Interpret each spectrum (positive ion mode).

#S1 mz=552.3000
m/z 258.1462 / 100%, 201.1228 / 42% C9H17N2O3+, 129.1021 / 36% C6H13N2O+, 86.0961 / 31% C5H12N+, 215.1383 / 31% C10H19N2O3+, 297.1529 / 28% C12H25O8+, 120.0825 / 26%, 496.3598 / 23%, 199.1799 / 22% C11H23N2O+, 259.1504 / 21%, 155.0813 / 19% C7H11N2O2+, 136.0750 / 18% C8H10NO+, 295.1652 / 18% C15H23N2O4+, 218.1469 / 16%, 230.1498 / 14% C10H20N3O3+, 284.1261 / 13% C15H16N4O2+•, 159.0908 / 13% C10H11N2+, 229.1533 / 13% C11H21N2O3+, 235.1082 / 13%, 197.1320 / 12% C15H17+, 110.0695 / 12%, 306.1440 / 12% C15H20N3O4+, 147.1116 / 12% C6H15N2O2+, 225.1701 / 11% C11H21N4O+, 182.0793 / 10% C7H10N4O2+•, 229.1231 / 10%, 166.0845 / 10%, 102.0549 / 9% C4H8NO2+, 127.0885 / 9%, 240.1317 / 9%, 212.1046 / 9%, 213.1251 / 9%, 331.2350 / 9%, 240.1094 / 9% C9H14N5O3+, 253.1649 / 8% C12H21N4O2+, 479.3272 / 8%
Interpretation: Best ion formula, uncertain: C26H42N5O8+. tR 221 s.

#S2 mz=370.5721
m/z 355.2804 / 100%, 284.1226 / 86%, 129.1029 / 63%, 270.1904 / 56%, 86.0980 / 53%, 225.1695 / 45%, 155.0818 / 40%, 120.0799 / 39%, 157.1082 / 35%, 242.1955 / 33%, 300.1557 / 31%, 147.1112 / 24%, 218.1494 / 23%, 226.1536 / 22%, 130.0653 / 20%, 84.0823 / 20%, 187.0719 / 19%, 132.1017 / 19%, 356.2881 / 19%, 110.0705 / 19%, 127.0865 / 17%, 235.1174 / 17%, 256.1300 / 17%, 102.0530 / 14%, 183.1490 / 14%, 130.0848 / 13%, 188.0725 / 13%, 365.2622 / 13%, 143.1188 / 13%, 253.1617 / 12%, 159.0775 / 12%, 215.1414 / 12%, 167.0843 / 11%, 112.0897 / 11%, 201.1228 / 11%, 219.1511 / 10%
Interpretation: Low-mass fragments fit 157.1082 C6H13N4O+, 132.1017 C6H14NO2+, 130.0653 C9H8N+, 127.0865 C6H11N2O+, 110.0705 C5H8N3+. Often a marker: 130.0653 (indole methylene), 110.0705 (histidine immonium); isomers are possible. No formula scored well. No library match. tR 218 s.

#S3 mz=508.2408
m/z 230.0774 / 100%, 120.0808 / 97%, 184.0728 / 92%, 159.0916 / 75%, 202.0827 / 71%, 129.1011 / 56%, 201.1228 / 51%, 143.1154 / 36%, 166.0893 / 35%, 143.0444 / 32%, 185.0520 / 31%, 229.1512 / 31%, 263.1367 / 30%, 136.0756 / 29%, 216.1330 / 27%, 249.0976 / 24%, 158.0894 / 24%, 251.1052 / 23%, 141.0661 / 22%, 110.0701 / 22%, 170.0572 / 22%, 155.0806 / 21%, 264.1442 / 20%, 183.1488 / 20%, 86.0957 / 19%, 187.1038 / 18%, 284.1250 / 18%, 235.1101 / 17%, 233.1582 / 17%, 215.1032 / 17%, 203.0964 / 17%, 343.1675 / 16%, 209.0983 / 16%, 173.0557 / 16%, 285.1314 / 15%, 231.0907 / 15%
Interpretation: Low-mass fragments fit 173.0557 C6H9N2O4+, 159.0916 C10H11N2+, 155.0806 C7H11N2O2+, 143.0444 C5H7N2O3+, 136.0756 C8H10NO+, 120.0808 C8H10N+, 86.0957 C5H12N+. Often a marker: 159.0916 (tryptophan immonium), 136.0756 (tyrosine immonium), 120.0808 (phenylalanine immonium); isomers are possible. No formula scored well. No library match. tR 216 s.

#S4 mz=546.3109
m/z 173.0918 / 100% C7H13N2O3+, 302.1331 / 83% C12H20N3O6+, 145.0965 / 67% C6H13N2O2+, 215.1392 / 33% C10H19N2O3+, 201.1218 / 29%, 197.1271 / 16% C10H17N2O2+, 245.1859 / 16% C12H25N2O3+, 136.0748 / 16% C8H10NO+, 303.1374 / 15%, 102.0564 / 13%, 201.0884 / 13% C11H11N3O+•, 243.1333 / 12% C11H19N2O4+, 120.0802 / 11% C8H10N+, 86.0971 / 10% C5H12N+, 129.1022 / 10% C6H13N2O+, 174.0949 / 10%, 274.1378 / 9%, 415.2191 / 9%, 132.1039 / 8%, 229.1191 / 8%, 284.1227 / 8% C12H18N3O5+, 110.0702 / 7% C5H8N3+, 166.0837 / 7%, 173.1250 / 7%, 187.1445 / 7% C9H19N2O2+, 159.0926 / 6%, 101.0712 / 6% C4H9N2O+, 331.1235 / 5% C12H19N4O7+, 226.1195 / 5%, 175.0970 / 5%, 198.1334 / 5%, 127.0857 / 4% C6H11N2O+, 387.2220 / 4% C17H31N4O6+, 277.1146 / 4%, 185.0911 / 4% C8H13N2O3+, 225.1240 / 4%
Interpretation: Best ion formula, uncertain: C24H44N5O9+. tR 213 s.

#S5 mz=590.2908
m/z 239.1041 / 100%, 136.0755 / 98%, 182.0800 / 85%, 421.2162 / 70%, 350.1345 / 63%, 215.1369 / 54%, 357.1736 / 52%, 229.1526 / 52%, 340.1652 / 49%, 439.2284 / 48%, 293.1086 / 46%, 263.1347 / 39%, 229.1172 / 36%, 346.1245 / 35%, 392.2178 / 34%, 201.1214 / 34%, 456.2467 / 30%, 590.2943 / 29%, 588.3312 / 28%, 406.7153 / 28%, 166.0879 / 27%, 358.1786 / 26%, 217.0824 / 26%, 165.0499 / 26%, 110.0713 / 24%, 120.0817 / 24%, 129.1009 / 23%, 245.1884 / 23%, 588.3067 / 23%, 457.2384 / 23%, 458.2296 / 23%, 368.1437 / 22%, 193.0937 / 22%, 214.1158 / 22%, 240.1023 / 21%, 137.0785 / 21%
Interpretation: Low-mass fragments fit 136.0755 C8H10NO+, 110.0713 C5H8N3+. Often a marker: 136.0755 (tyrosine immonium), 110.0713 (histidine immonium); isomers are possible. No formula scored well. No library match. tR 214 s.

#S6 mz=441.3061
m/z 215.1383 / 100% C10H19N2O3+, 229.1532 / 27% C11H21N2O3+, 110.0714 / 22% C5H8N3+, 129.1020 / 18% C6H13N2O+, 199.1778 / 16%, 136.0754 / 10% C8H10NO+, 86.0961 / 10% C5H12N+, 183.1470 / 9%, 84.0440 / 8% C4H6NO+, 197.1259 / 8%, 211.1455 / 7%, 375.1754 / 7%, 216.1399 / 6%, 112.0857 / 6% C5H10N3+, 84.0812 / 6% C5H10N+, 187.1420 / 6%, 243.1291 / 6%, 119.0492 / 6% C8H7O+, 217.1419 / 5%, 183.1144 / 5%, 185.1641 / 4% C10H21N2O+, 195.1119 / 4% C10H15N2O2+, 329.1521 / 4%, 221.1057 / 4%, 251.1469 / 4%, 383.2755 / 4%, 169.1707 / 4%, 270.1099 / 4%, 240.1337 / 4%, 155.0909 / 3%, 184.1498 / 3%, 227.1187 / 3%, 242.1480 / 3%, 263.1440 / 3%, 336.1987 / 3%, 251.1215 / 3%
Interpretation: Likely formula C22H40N4O5 ([M+H]+, ion C22H41N4O5+). A better scan would help confirm this. tR 217 s.

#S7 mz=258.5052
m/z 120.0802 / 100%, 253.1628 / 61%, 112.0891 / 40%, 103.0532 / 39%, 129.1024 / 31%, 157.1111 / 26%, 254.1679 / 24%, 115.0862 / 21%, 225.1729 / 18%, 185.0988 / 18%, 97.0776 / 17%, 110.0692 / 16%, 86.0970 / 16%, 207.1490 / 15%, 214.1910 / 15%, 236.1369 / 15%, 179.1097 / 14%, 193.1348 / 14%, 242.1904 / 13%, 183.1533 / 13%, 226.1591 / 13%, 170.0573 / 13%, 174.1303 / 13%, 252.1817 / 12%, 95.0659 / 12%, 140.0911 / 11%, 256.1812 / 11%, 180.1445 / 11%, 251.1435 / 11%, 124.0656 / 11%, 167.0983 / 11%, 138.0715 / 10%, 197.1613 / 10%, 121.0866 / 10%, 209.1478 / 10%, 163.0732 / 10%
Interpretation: No formula scored well. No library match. tR 213 s.

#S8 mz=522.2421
m/z 175.0896 / 100% C7H15N2OS+, 203.0849 / 99%, 260.1050 / 70%, 143.1179 / 67% C7H15N2O+, 127.0861 / 60% C6H11N2O+, 120.0798 / 28% C8H10N+, 129.1031 / 23%, 86.0968 / 23% C5H12N+, 150.0582 / 19% C5H12NO2S+, 136.0754 / 19% C8H10NO+, 345.1953 / 18% C15H29N4O3S+, 189.0691 / 17%, 215.1380 / 15% C10H19N2O3+, 171.1120 / 14% C8H15N2O2+, 263.1404 / 14%, 173.1236 / 12%, 244.0887 / 12%, 261.1090 / 11%, 110.0698 / 10%, 204.0854 / 10%, 159.0906 / 9% C10H11N2+, 176.0909 / 9%, 199.0531 / 8%, 302.1534 / 8% C13H24N3O3S+, 188.0691 / 8%, 284.1353 / 8% C11H18N5O4+, 197.1276 / 8% C10H17N2O2+, 274.1585 / 7%, 217.0802 / 7%, 205.0937 / 7%, 187.1451 / 7%, 121.0844 / 7%, 226.1176 / 7% C10H16N3O3+, 144.1197 / 6%, 264.1463 / 6%, 129.0662 / 6% C5H9N2O2+
Interpretation: Best ion formula, uncertain: C21H40N5O6S2+. tR 218 s.

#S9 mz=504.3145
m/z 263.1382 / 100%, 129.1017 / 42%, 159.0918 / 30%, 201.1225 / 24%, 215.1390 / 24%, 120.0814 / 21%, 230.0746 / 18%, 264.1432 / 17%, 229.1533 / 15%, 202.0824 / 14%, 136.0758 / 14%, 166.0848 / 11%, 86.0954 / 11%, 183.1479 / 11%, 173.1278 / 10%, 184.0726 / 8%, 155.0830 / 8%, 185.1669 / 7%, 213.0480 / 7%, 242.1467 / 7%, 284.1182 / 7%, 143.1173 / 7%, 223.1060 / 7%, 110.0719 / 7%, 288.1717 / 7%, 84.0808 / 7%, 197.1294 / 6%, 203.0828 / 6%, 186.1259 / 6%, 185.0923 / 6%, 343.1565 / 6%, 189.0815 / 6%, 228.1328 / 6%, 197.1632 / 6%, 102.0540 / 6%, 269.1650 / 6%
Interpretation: Low-mass fragments fit 173.1278 C8H17N2O2+, 159.0918 C10H11N2+, 143.1173 C7H15N2O+, 136.0758 C8H10NO+, 129.1017 C6H13N2O+, 84.0808 C5H10N+. Often a marker: 159.0918 (tryptophan immonium); isomers are possible. No formula scored well. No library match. tR 220 s.

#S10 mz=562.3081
m/z 171.0760 / 100% C7H11N2O3+, 300.1190 / 77% C12H18N3O6+, 215.1381 / 44% C10H19N2O3+, 201.1239 / 35%, 102.0552 / 33% C4H8NO2+, 318.1275 / 32%, 161.0906 / 29%, 197.1292 / 28%, 120.0813 / 24% C8H10N+, 189.0874 / 24% C7H13N2O4+, 301.1199 / 23%, 245.1879 / 23% C15H23N3+•, 129.1011 / 20% C6H13N2O+, 116.0688 / 20%, 231.0965 / 19% C9H15N2O5+, 110.0709 / 18% C5H8N3+, 243.1352 / 17% C14H17N3O+•, 86.0974 / 15%, 167.0811 / 15% C8H11N2O2+, 173.1270 / 13%, 171.1124 / 13% C8H15N2O2+, 132.0998 / 13%, 159.0900 / 12%, 272.1222 / 12%, 217.1354 / 12%, 84.0805 / 10% C5H10N+, 136.0751 / 10% C8H10NO+, 183.1483 / 10% C10H19N2O+, 202.0876 / 10%, 200.1367 / 9%, 187.1092 / 9%, 143.1183 / 9% C7H15N2O+, 226.1194 / 9%, 186.1232 / 9% C8H16N3O2+, 185.0926 / 8% C8H13N2O3+, 270.1100 / 8%
Interpretation: Likely formula C24H43N5O10 ([M+H]+, ion C24H44N5O10+). tR 215 s.

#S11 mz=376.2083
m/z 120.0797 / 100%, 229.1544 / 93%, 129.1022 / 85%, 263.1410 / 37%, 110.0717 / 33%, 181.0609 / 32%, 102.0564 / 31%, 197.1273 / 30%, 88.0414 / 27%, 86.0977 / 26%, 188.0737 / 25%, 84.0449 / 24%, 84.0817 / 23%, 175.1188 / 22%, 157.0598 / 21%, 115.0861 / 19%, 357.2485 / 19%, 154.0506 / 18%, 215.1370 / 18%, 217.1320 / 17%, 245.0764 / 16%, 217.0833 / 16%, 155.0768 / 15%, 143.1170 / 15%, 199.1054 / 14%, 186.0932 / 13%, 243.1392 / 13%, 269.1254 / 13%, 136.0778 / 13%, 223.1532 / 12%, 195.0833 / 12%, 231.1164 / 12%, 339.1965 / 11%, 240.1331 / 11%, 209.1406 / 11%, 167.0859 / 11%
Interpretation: Low-mass fragments fit 157.0598 C6H9N2O3+, 143.1170 C7H15N2O+, 129.1022 C6H13N2O+, 115.0861 C5H11N2O+. No formula scored well. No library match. tR 214 s.

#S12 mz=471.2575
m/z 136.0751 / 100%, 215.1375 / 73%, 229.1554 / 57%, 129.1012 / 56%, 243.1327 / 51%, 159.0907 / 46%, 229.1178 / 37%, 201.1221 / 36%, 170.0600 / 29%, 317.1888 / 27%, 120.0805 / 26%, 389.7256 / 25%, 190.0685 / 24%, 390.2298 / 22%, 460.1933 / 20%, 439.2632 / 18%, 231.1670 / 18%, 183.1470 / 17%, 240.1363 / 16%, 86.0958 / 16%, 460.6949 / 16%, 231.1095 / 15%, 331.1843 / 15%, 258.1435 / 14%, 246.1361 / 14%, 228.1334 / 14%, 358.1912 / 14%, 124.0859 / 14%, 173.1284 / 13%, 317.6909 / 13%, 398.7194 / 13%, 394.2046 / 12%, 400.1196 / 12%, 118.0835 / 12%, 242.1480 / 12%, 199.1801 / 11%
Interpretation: Low-mass fragments fit 173.1284 C8H17N2O2+, 159.0907 C10H11N2+, 136.0751 C8H10NO+, 120.0805 C8H10N+, 86.0958 C5H12N+. Often a marker: 159.0907 (tryptophan immonium), 136.0751 (tyrosine immonium), 120.0805 (phenylalanine immonium); isomers are possible. No formula scored well. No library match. tR 216 s.

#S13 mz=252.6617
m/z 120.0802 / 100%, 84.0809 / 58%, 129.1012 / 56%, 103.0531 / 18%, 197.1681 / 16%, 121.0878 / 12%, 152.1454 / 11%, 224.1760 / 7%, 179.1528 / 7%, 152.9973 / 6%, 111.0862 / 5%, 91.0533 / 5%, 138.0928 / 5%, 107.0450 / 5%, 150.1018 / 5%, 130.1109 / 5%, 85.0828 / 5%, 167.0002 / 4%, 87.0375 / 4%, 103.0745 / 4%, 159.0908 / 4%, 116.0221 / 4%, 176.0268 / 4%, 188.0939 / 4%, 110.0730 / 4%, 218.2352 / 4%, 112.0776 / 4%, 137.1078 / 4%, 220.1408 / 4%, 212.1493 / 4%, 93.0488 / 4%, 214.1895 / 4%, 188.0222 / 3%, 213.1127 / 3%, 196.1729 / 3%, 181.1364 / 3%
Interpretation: No formula scored well. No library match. tR 217 s.

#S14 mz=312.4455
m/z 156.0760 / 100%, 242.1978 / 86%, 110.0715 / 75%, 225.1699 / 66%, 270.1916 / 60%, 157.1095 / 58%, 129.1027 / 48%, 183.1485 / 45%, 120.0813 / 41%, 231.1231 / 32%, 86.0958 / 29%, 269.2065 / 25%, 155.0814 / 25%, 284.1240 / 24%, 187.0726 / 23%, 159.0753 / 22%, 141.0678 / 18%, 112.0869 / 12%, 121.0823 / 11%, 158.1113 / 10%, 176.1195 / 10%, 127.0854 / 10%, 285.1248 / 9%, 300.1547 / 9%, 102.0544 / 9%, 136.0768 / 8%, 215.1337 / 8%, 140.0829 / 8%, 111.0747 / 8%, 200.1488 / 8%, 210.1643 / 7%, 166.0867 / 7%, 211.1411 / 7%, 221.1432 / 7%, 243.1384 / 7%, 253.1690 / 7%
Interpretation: Low-mass fragments fit 112.0869 C5H10N3+, 102.0544 C4H8NO2+, 86.0958 C5H12N+. Often a marker: 86.0958 (leucine or isoleucine immonium); isomers are possible. No formula scored well. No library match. tR 213 s.

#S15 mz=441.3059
m/z 215.1388 / 100% C10H19N2O3+, 229.1536 / 19% C11H21N2O3+, 136.0758 / 16% C8H10NO+, 120.0799 / 16% C8H10N+, 199.1794 / 14% C11H23N2O+, 216.1411 / 13%, 110.0685 / 12%, 187.1451 / 10%, 86.0962 / 9% C5H12N+, 201.1229 / 8% C9H17N2O3+, 159.0893 / 8%, 375.1786 / 7%, 167.0801 / 7% C8H11N2O2+, 243.1410 / 6%, 115.0844 / 6%, 103.0577 / 5%, 294.1703 / 5%, 84.0820 / 5%, 223.1587 / 4%, 217.1092 / 4%, 238.1209 / 4%, 195.0726 / 4% C4H11N4O5+, 341.1889 / 4%, 84.0426 / 4%, 278.1176 / 4%, 186.1289 / 4%, 225.1069 / 4%, 128.0892 / 4%, 328.1824 / 4%, 117.0562 / 4%, 242.1461 / 4%, 375.6672 / 4%, 392.1970 / 4%, 227.1157 / 3%, 213.0855 / 3%, 198.0858 / 3%
Interpretation: Likely formula C22H40N4O5 ([M+H]+, ion C22H41N4O5+). A better scan would help confirm this. tR 216 s.

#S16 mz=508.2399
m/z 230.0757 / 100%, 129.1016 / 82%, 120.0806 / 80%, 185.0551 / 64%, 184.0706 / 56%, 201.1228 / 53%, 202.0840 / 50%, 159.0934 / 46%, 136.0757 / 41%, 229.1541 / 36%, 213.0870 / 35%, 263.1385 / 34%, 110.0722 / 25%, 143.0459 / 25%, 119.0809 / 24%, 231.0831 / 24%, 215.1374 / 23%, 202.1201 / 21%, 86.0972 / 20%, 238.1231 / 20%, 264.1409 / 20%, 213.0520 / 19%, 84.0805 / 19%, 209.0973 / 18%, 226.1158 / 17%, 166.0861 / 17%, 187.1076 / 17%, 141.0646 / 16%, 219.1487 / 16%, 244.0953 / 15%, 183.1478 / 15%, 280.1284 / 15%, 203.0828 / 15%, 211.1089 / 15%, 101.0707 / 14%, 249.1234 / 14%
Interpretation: Low-mass fragments fit 166.0861 C9H12NO2+, 136.0757 C8H10NO+, 129.1016 C6H13N2O+, 120.0806 C8H10N+, 119.0809 C4H11N2O2+, 101.0707 C4H9N2O+, 84.0805 C5H10N+. Often a marker: 136.0757 (tyrosine immonium), 120.0806 (phenylalanine immonium), 84.0805 (lysine or pipecolate immonium); isomers are possible. No formula scored well. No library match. tR 217 s.

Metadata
Species: Homo sapiens
Instrument: maXis
Study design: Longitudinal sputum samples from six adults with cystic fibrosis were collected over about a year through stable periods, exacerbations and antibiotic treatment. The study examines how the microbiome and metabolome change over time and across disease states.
Material: sputum
Method: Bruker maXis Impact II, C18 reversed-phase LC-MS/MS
Clinical group: cystic fibrosis
Extract: ethyl acetate and methanol
Data set: Longitudinal CF Sputum Samples
Accession: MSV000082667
